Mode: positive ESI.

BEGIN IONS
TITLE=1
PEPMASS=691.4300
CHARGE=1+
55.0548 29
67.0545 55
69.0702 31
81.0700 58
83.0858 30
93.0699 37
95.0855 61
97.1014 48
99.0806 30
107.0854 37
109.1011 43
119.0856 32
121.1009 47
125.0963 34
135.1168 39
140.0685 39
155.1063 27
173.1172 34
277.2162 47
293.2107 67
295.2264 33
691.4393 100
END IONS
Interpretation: Fragments with one fitting formula: 135.1168 C10H15+, 119.0856 C9H11+, 109.1011 C8H13+, 107.0854 C8H11+, 97.1014 C7H13+, 95.0855 C7H11+, 93.0699 C7H9+, 83.0858 C6H11+, 81.0700 C6H9+, 69.0702 C5H9+, 67.0545 C5H7+, 55.0548 C4H7+. No confident formula. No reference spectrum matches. tR 5.3 min.

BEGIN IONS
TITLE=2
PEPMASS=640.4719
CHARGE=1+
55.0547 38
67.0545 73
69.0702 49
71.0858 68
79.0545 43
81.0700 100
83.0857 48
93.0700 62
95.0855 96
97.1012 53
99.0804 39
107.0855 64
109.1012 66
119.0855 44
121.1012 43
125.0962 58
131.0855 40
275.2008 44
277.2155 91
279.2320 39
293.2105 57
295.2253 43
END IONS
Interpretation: Ion formula probably C36H66NO8+. Confidence 0.51. tR 5.3 min.
Fragment ions: 55.0547 = C4H7+ | 67.0545 = C5H7+ | 69.0702 = C5H9+ | 71.0858 = C5H11+ | 79.0545 = C6H7+ | 81.0700 = C6H9+ | 83.0857 = C6H11+ | 93.0700 = C7H9+ | 95.0855 = C7H11+ | 97.1012 = C7H13+ | 99.0804 = C6H11O+ | 107.0855 = C8H11+ | 109.1012 = C8H13+ | 119.0855 = C9H11+ | 125.0962 = C8H13O+ | 131.0855 = C10H11+ | 275.2008 = C18H27O2+ | 277.2155 = C18H29O2+ | 279.2320 = C18H31O2+ | 293.2105 = C18H29O3+ | 295.2253 = C18H31O3+

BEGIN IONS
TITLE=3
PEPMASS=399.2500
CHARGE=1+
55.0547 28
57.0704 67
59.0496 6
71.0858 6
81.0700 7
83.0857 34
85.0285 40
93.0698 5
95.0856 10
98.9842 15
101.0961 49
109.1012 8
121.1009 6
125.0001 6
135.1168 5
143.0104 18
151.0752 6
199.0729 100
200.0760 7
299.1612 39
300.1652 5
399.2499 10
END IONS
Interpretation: Likely Tri(butoxyethyl)phosphate, CCCCOCCOP(=O)(OCCOCCCC)OCCOCCCC (C18H39O7P, [M+H]+). Confidence 0.84. tR 5.3 min.
Chance of each structure for C18H39O7P [M+H]+: Tri(butoxyethyl)phosphate, CCCCOCCOP(=O)(OCCOCCCC)OCCOCCCC (0.84) | something else (0.16)
Fragment ions: 55.0547 = C4H7+ | 57.0704 = C4H9+ (*CCCC) | 59.0496 = C3H7O+ | 71.0858 = C5H11+ | 81.0700 = C6H9+ | 83.0857 = C6H11+ | 85.0285 = C4H5O2+ | 93.0698 = C7H9+ | 95.0856 = C7H11+ | 98.9842 = H4O4P+ | 101.0961 = C6H13O+ (*CCOCCCC) | 109.1012 = C8H13+ | 125.0001 = C2H6O4P+ | 135.1168 = C10H15+ | 143.0104 = C2H8O5P+ | 151.0752 = C9H11O2+ | 199.0729 = C6H16O5P+ | 299.1612 = C12H28O6P+ (*OP(=O)(OCCOCCCC)OCCOCCCC) | 399.2499 = precursor

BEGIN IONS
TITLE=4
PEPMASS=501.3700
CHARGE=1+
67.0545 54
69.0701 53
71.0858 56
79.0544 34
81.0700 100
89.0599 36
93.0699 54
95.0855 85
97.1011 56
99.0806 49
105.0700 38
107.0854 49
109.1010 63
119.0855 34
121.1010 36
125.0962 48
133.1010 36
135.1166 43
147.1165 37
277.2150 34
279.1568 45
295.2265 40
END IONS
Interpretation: Fragments with one fitting formula: 147.1165 C11H15+, 135.1166 C10H15+, 119.0855 C9H11+, 109.1010 C8H13+, 107.0854 C8H11+, 105.0700 C8H9+, 97.1011 C7H13+, 95.0855 C7H11+, 93.0699 C7H9+, 89.0599 C4H9O2+, 81.0700 C6H9+, 79.0544 C6H7+, 71.0858 C5H11+, 69.0701 C5H9+, 67.0545 C5H7+. Candidate ion formulas, none certain: C28H54O5P+ (95% of fragment height); C35H49O2+ (91% of fragment height); C30H49N2O4+ (95% of fragment height). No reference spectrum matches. tR 5.4 min.

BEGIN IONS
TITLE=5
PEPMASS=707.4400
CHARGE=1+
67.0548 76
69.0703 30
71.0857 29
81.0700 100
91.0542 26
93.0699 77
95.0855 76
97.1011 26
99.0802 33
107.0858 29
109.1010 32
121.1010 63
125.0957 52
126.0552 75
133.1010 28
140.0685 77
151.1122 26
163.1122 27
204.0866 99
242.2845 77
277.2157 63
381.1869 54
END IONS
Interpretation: Fragments with one fitting formula: 163.1122 C11H15O+, 151.1122 C10H15O+, 126.0552 C6H8NO2+, 109.1010 C8H13+, 107.0858 C8H11+, 97.1011 C7H13+, 95.0855 C7H11+, 93.0699 C7H9+, 91.0542 C7H7+, 81.0700 C6H9+, 71.0857 C5H11+, 69.0703 C5H9+, 67.0548 C5H7+. No confident formula. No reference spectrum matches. tR 5.3 min.

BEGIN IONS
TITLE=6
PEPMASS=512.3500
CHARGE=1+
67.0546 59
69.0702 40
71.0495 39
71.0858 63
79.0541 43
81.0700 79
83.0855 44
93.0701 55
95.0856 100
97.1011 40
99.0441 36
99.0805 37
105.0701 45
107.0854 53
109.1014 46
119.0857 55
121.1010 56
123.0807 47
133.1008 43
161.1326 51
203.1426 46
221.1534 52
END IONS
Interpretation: Fragments with one fitting formula: 161.1326 C12H17+, 123.0807 C8H11O+, 119.0857 C9H11+, 109.1014 C8H13+, 107.0854 C8H11+, 105.0701 C8H9+, 97.1011 C7H13+, 95.0856 C7H11+, 93.0701 C7H9+, 83.0855 C6H11+, 81.0700 C6H9+, 79.0541 C6H7+, 71.0858 C5H11+, 71.0495 C4H7O+, 69.0702 C5H9+, 67.0546 C5H7+. Candidate ion formulas, none certain: C28H51NO5P+ (100% of fragment height); C35H46NO2+ (100% of fragment height). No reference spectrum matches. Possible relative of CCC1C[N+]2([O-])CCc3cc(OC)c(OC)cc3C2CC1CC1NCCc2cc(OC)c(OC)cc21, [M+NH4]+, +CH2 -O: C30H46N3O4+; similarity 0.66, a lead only. tR 5.3 min.

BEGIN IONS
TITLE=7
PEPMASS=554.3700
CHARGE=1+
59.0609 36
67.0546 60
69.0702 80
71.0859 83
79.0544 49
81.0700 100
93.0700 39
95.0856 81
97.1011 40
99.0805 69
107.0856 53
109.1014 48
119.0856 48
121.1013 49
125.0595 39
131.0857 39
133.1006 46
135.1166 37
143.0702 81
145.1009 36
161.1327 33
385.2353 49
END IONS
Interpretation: Fragments with one fitting formula: 161.1327 C12H17+, 145.1009 C11H13+, 135.1166 C10H15+, 131.0857 C10H11+, 119.0856 C9H11+, 109.1014 C8H13+, 107.0856 C8H11+, 97.1011 C7H13+, 95.0856 C7H11+, 93.0700 C7H9+, 81.0700 C6H9+, 79.0544 C6H7+, 71.0859 C5H11+, 69.0702 C5H9+, 67.0546 C5H7+, 59.0609 C2H7N2+. Candidate ion formulas, none certain: C30H52NO8+ (95% of fragment height). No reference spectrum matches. tR 5.3 min.

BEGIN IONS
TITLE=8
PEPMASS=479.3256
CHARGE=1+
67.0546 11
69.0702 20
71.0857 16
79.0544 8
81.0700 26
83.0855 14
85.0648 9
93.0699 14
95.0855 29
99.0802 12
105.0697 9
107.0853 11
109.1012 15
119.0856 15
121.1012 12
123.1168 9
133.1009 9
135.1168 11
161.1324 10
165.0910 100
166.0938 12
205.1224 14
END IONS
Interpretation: Fragments with one fitting formula: 161.1324 C12H17+, 135.1168 C10H15+, 123.1168 C9H15+, 119.0856 C9H11+, 109.1012 C8H13+, 107.0853 C8H11+, 105.0697 C8H9+, 95.0855 C7H11+, 93.0699 C7H9+, 83.0855 C6H11+, 81.0700 C6H9+, 79.0544 C6H7+, 71.0857 C5H11+, 69.0702 C5H9+, 67.0546 C5H7+. Candidate ion formulas, none certain: C30H43N2O3+ (96% of fragment height). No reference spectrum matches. tR 5.4 min.

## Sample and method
Sample origin: Mus musculus
Mass spectrometer: Q Exactive
Preparation in this study: Fecal samples extracted and analysed by C18 reversed-phase UHPLC on a Thermo Q Exactive, positive-mode LC-MS/MS.
Medium: regular chow diet
Latitude and longitude as deposited: 42.06 N, 87.67 W
Treatment: sleep disruption
Strain: C57BL/6N
Method: C18 RP UHPLC, Q Exactive, positive mode
Material: feces
Time: before sleep disruption
Title: ONR MouseStudy
Keywords: Sleep Disruption
Accession: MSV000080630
